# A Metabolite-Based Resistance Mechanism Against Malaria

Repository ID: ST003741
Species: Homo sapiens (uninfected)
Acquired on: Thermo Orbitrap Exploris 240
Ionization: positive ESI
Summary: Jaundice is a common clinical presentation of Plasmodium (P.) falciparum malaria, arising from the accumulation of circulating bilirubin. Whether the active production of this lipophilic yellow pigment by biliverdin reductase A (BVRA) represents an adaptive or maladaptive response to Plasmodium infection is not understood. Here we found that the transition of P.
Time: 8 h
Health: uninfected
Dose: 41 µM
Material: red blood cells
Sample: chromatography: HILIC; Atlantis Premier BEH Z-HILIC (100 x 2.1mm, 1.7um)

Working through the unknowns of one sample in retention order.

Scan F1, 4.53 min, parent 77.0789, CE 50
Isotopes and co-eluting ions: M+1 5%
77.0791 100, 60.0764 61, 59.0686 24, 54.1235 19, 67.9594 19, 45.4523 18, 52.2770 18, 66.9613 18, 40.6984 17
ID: Composition C3H10NO+; not identified further. What was isolated is the M+1 isotope of that ion.

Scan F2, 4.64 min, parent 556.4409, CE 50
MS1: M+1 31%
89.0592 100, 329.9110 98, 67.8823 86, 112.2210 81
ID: Best ion formula, uncertain: C28H62NO9+. Some main peaks are unassigned, so the spectrum may be mixed.

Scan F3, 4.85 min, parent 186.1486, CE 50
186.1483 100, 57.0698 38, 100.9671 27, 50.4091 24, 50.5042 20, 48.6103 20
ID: Best ion formula, uncertain: C10H20NO2+. The spectrum may be mixed.

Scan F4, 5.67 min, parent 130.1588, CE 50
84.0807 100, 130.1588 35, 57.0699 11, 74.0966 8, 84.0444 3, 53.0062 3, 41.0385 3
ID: Best ion formula, uncertain: C8H20N+. Some main peaks are unassigned, so the spectrum may be mixed. The spectrum may be mixed.

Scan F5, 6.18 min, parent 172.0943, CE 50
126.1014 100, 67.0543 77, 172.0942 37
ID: Best ion formula, uncertain: C6H15NNaO3+. Another ion of the same compound would help confirm this. The spectrum may be mixed.

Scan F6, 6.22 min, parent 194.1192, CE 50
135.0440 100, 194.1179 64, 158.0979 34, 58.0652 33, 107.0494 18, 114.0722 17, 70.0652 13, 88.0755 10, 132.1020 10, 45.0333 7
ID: Losses from the precursor: 2 H2O to 158.0979. Low-mass fragments fit 132.1020 C6H14NO2+, 107.0494 C7H7O+, 88.0755 C4H10NO+, 70.0652 C4H8N+, 58.0652 C3H8N+, 45.0333 C2H5O+.

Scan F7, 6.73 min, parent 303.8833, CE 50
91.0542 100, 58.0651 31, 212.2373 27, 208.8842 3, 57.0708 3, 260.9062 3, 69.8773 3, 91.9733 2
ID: Low-mass fragments fit 91.0542 C7H7+, 58.0651 C3H8N+. Often a marker: 91.0542 (benzyl or tropylium); isomers are possible. The spectrum may be mixed.

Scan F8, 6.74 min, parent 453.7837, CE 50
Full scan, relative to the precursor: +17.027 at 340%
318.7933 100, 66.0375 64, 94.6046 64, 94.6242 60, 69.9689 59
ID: Reads as inorganic or metal-containing ion. This scan alone may not settle the call.

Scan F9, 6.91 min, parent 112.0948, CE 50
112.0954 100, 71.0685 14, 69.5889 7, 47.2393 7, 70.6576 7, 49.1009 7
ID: Composition C6H11N2+; not identified further. What was isolated is the M+1 isotope of that ion.

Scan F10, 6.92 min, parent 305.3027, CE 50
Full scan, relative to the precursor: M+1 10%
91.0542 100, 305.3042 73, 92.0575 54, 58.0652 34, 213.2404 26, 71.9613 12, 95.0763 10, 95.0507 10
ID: [M]+ of C21H38N: Benzododecinium, CCCCCCCCCCCC[N+](C)(C)Cc1ccccc1, or an isomer much like it. Class: Benzene and substituted derivatives. What was isolated is the M+1 isotope of that ion.

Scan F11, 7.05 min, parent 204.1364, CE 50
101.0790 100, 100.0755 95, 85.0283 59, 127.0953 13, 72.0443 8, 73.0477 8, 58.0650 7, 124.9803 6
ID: Low-mass fragments fit 100.0755 C5H10NO+, 72.0443 C3H6NO+, 58.0650 C3H8N+. The spectrum may be mixed.

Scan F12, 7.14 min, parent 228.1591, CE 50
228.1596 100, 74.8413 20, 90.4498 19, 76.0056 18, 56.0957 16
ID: Best ion formula, uncertain: C12H22NO3+. This scan alone may not settle the call. The spectrum may be mixed.

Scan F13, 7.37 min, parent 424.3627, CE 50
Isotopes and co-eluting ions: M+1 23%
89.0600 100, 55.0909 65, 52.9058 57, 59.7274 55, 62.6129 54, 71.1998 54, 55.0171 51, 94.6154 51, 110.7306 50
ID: [M+NH4]+ of C22H46O6; a weak lead is Laureth-5, CCCCCCCCCCCCOCCOCCOCCOCCOCCO or something close to it. Some main peaks are unassigned, so the spectrum may be mixed.

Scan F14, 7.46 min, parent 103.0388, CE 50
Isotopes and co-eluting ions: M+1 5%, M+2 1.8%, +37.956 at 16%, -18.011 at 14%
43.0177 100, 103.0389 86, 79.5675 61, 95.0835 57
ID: Composition C4H7O3+; not identified further. This scan alone may not settle the call.

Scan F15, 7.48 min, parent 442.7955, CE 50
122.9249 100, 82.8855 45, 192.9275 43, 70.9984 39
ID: Reads as inorganic or metal-containing ion.

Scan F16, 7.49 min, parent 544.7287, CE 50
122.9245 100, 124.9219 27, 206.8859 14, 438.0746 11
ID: Reads as inorganic or metal-containing ion.

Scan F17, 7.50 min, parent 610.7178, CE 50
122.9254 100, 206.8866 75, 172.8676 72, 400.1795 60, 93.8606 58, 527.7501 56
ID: Reads as inorganic or metal-containing ion.

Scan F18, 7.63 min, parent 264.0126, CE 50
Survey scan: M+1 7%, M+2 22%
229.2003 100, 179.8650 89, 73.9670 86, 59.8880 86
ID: Reads as inorganic or metal-containing ion.

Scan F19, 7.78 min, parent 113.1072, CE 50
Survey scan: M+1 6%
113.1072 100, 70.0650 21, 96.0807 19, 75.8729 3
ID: C6H13N2+; most likely C6H12N2 as [M+H]+. No structure assigned.
Peak formulas, by exact mass: 113.1072: precursor | 96.0807: C6H10N+ (loss of NH3) | 70.0650: C4H8N+ (loss of C2H5N)

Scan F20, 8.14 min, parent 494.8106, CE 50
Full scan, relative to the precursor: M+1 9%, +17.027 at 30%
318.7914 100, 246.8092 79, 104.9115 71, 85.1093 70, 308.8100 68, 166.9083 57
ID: Reads as inorganic or metal-containing ion.

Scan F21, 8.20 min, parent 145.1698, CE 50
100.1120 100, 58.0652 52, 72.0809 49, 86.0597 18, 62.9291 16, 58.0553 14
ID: C8H21N2+; most likely C8H20N2 as [M+H]+. No structure assigned. The spectrum may be mixed.
Peak formulas, by exact mass: 100.1120: C6H14N+ (loss of C2H7N) | 72.0809: C4H10N+ (loss of C4H11N) | 58.0652: C3H8N+ (loss of C5H13N)

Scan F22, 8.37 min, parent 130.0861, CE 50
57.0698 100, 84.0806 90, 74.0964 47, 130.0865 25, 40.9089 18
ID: C6H12NO2+; most likely C6H11NO2 as [M+H]+. No structure assigned. The spectrum may be mixed.
Structure candidates for C6H11NO2 [M+H]+, most likely first: Pipecolic acid, O=C(O)C1CCCCN1: 0.14 | none of these: 0.86
Peak formulas, by exact mass: 130.0865: precursor | 84.0806: C5H10N+ (loss of CH2O2) | 74.0964: C4H12N+ (loss of C2O2) | 57.0698: C4H9+ (loss of C2H3NO2)

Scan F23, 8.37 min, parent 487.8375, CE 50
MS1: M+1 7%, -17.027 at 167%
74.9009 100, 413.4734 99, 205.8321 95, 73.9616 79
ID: Reads as inorganic or metal-containing ion.

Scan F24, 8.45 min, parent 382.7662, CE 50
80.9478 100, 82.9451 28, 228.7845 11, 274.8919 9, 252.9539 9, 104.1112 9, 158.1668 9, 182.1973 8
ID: Reads as inorganic or metal-containing ion.

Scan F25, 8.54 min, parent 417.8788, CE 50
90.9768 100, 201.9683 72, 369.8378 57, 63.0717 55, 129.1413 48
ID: Reads as inorganic or metal-containing ion.
